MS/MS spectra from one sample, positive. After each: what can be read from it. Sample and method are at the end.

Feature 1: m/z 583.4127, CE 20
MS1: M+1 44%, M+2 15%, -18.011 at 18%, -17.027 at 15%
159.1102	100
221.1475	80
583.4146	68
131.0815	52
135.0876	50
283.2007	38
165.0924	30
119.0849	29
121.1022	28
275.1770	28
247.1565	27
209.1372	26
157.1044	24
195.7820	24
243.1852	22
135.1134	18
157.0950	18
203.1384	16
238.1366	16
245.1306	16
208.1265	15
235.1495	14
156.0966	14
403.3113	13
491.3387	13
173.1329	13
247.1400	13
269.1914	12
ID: The ion is C40H55O3+. This ion alone may not settle the call. Much of the strong signal is not assigned to this ion. Observed at 2.7 min.

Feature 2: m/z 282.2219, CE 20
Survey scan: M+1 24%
134.0977	100	C9H12N+ loss of C11H16
282.2209	64	C20H28N+ (precursor)
135.0994	9
211.1413	8
106.0646	6	C7H8N+ loss of C13H20
210.1206	6
ID: C20H28N+; most likely C20H27N as [M+H]+. No structure assigned. A better scan would help confirm this. Estimated probability 0.91. Observed at 2.7 min.
Structure candidates for C20H27N [M+H]+, most likely first: N-phenyl-4-(2,4,4-trimethylpentan-2-yl)aniline, CC(C)(C)CC(C)(C)c1ccc(Nc2ccccc2)cc1 0.23; DBDPA, CC(C)(C)c1ccc(Nc2ccc(C(C)(C)C)cc2)cc1 0.15; 4-(2-methylheptan-2-yl)-N-phenylaniline, CCCCCC(C)(C)c1ccc(Nc2ccccc2)cc1 0.06; none of these 0.56

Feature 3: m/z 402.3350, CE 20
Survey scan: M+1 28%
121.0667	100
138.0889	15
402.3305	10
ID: The ion is C26H44NO2+. A better scan would help confirm this. Much of the strong signal is not assigned to this ion. Observed at 2.7 min.

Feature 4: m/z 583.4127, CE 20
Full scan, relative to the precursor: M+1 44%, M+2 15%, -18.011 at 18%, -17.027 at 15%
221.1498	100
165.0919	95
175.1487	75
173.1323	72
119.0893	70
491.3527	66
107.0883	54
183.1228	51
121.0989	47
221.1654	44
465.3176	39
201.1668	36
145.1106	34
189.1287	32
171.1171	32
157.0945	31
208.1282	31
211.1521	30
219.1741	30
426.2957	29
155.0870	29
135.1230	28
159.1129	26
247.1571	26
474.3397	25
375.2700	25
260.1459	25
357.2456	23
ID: The ion is C40H55O3+. This ion alone may not settle the call. Observed at 2.7 min.

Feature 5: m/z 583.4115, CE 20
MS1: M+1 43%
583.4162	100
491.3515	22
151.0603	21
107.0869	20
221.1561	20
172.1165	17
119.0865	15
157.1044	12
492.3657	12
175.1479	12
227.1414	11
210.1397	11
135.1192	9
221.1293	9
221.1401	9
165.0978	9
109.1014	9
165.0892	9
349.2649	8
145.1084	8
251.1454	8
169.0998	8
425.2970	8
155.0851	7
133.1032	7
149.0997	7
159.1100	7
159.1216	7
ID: Best ion formula, uncertain: C40H55O3+. Observed at 2.7 min.

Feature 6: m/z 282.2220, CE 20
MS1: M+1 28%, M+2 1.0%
134.0971	100	C9H12N+ loss of C11H16
282.2205	80	C20H28N+ (precursor)
106.0680	18
135.1019	9
210.1236	8
155.0833	5
118.0611	4
ID: C20H28N+; most likely C20H27N as [M+H]+. No structure assigned. A better scan would help confirm this. Estimated probability 0.91. Observed at 2.7 min.
Structure candidates for C20H27N [M+H]+, most likely first: N-phenyl-4-(2,4,4-trimethylpentan-2-yl)aniline, CC(C)(C)CC(C)(C)c1ccc(Nc2ccccc2)cc1 0.23; DBDPA, CC(C)(C)c1ccc(Nc2ccc(C(C)(C)C)cc2)cc1 0.15; 4-(2-methylheptan-2-yl)-N-phenylaniline, CCCCCC(C)(C)c1ccc(Nc2ccccc2)cc1 0.06; none of these 0.56

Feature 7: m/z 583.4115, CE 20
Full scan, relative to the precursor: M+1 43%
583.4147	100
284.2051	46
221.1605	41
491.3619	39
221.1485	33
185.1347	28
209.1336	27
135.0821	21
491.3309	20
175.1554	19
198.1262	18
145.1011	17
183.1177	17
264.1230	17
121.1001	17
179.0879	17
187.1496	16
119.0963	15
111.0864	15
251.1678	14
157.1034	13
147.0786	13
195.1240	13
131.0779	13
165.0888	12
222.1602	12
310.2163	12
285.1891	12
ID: The ion is C40H55O3+. This ion alone may not settle the call. Much of the strong signal is not assigned to this ion. Observed at 2.7 min.

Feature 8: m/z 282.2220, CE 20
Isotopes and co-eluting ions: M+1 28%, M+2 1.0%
134.0969	100	C9H12N+ loss of C11H16
106.0643	33	C7H8N+ loss of C13H20
156.0982	20
210.1305	16
203.1427	12
211.1199	8
107.0669	7
142.0733	6
135.0959	6
181.1099	6
212.1412	6	C15H18N+ loss of C5H10
119.0924	4
121.0988	4
211.1326	4
227.1319	4
ID: C20H28N+; most likely C20H27N as [M+H]+. No structure assigned. A better scan would help confirm this. Estimated probability 0.91. Observed at 2.7 min.
Structure candidates for C20H27N [M+H]+, most likely first: N-phenyl-4-(2,4,4-trimethylpentan-2-yl)aniline, CC(C)(C)CC(C)(C)c1ccc(Nc2ccccc2)cc1 0.23; DBDPA, CC(C)(C)c1ccc(Nc2ccc(C(C)(C)C)cc2)cc1 0.15; 4-(2-methylheptan-2-yl)-N-phenylaniline, CCCCCC(C)(C)c1ccc(Nc2ccccc2)cc1 0.06; none of these 0.56

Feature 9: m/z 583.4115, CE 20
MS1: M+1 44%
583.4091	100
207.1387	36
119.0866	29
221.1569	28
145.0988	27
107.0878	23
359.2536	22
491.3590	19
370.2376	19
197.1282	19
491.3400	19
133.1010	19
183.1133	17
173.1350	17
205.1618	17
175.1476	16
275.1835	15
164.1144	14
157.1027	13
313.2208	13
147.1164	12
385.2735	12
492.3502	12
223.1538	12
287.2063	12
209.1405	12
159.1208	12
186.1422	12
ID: The ion is C40H55O3+. This ion alone may not settle the call. Much of the strong signal is not assigned to this ion. Observed at 2.7 min.

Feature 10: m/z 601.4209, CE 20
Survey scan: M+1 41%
221.1539	100	C14H21O2+
165.0927	50	C10H13O2+
145.1015	41	C11H13+
171.1175	34	C13H15+
601.4188	32	C40H57O4+ (precursor)
119.0864	32	C9H11+
159.1187	29
133.1022	29	C10H13+
197.1328	28	C15H17+
157.1022	28	C12H13+
107.0862	26	C8H11+
121.1014	24
203.1445	23	C14H19O+
222.1570	20
183.1157	20	C14H15+
173.1339	20	C13H17+
143.0869	18	C11H11+
209.1299	17
169.1003	17	C13H13+
199.1465	16	C15H19+
131.0870	16	C10H11+
105.0709	15	C8H9+
215.1401	14
185.1326	14	C14H17+
583.4087	13	C40H55O3+ loss of H2O
155.1081	13	C9H15O2+
187.1506	13
109.1020	13	C8H13+
ID: The ion is C40H57O4+. A better scan would help confirm this. Estimated probability 0.97. Observed at 2.7 min.
Structure candidates for C40H56O4 [M+H]+, most likely first: 9'-cis-neoxanthin, CC(C=C=C1C(C)(C)CC(O)CC1(C)O)=CC=CC(C)=CC=CC=C(C)C=CC=C(C)C=CC12OC1(C)CC(O)CC2(C)C 0.22; none of these 0.78

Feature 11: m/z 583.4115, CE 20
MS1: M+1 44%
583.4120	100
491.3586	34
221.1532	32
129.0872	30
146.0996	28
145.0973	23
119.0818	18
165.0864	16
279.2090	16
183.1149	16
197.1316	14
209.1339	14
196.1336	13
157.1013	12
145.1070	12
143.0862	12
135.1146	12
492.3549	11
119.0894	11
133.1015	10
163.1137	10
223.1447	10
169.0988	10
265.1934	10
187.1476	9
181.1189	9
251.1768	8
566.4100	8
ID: The ion is C40H55O3+. This ion alone may not settle the call. Observed at 2.7 min.

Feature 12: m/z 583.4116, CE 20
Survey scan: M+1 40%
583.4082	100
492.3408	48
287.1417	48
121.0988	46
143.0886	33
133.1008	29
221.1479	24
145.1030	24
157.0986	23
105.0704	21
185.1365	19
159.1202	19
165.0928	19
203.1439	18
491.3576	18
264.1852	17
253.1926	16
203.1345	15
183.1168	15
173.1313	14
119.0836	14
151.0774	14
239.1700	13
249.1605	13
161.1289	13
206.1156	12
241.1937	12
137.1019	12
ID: The ion is C40H55O3+. This ion alone may not settle the call. Much of the strong signal is not assigned to this ion. Observed at 2.7 min.

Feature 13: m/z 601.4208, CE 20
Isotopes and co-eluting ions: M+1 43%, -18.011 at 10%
221.1508	100
157.1019	52	C12H13+
145.1030	51	C11H13+
159.1165	46	C12H15+
165.0929	41	C10H13O2+
121.1033	37
171.1187	36	C13H15+
601.4224	33	C40H57O4+ (precursor)
173.1321	31	C13H17+
203.1442	24	C14H19O+
183.1168	23	C14H15+
107.0901	22
147.1163	22	C11H15+
197.1333	21	C15H17+
147.0804	21	C10H11O+
209.1334	21	C16H17+
119.0818	20
107.0842	19	C8H11+
185.1339	19	C14H17+
133.0986	19
133.1091	18
131.0857	16	C10H11+
109.1059	15
222.1562	15
158.1096	15
119.0899	15
135.1176	15	C10H15+
155.1096	14
ID: The ion is C40H57O4+. Class: Prenol lipids. Estimated probability 0.99. Observed at 2.7 min.

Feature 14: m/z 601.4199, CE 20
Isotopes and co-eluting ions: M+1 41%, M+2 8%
221.1530	100	C14H21O2+
171.1190	50
165.0926	44	C10H13O2+
159.1174	41	C12H15+
157.1025	39	C12H13+
119.0873	37	C9H11+
195.1173	33	C15H15+
197.1348	33
145.1022	30	C11H13+
209.1317	27	C16H17+
133.1024	26	C10H13+
203.1435	26	C14H19O+
173.1320	24	C13H17+
147.1188	23
121.1001	23
601.4229	22	C40H57O4+ (precursor)
185.1293	19
161.1343	19	C12H17+
183.1184	17	C14H15+
181.1173	17
491.3497	15	C33H47O3+ loss of C7H10O
105.0714	14	C8H9+
107.0845	14	C8H11+
109.0996	14	C8H13+
131.0919	14
151.0758	14	C9H11O2+
175.1525	12
237.1701	12
ID: The ion is C40H57O4+. Class: Prenol lipids. A better scan would help confirm this. Estimated probability 0.97. Observed at 2.7 min.

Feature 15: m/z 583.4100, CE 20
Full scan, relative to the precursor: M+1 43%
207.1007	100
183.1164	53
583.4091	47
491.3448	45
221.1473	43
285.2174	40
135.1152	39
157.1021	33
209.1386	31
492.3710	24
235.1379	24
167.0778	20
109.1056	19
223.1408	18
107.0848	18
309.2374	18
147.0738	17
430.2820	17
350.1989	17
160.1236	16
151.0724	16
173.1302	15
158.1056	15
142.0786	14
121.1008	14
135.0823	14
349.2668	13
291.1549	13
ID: The ion is C40H55O3+. This ion alone may not settle the call. Much of the strong signal is not assigned to this ion. Observed at 2.7 min.

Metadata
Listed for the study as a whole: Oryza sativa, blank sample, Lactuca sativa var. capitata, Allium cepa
MS platform: Waters Xevo G2 Q-Tof
Sample: organism: Cucurbita maxima; tissue: leaf, stem; cultivar: Ebisu; growth med: soil (promix and vermiculite)
Title: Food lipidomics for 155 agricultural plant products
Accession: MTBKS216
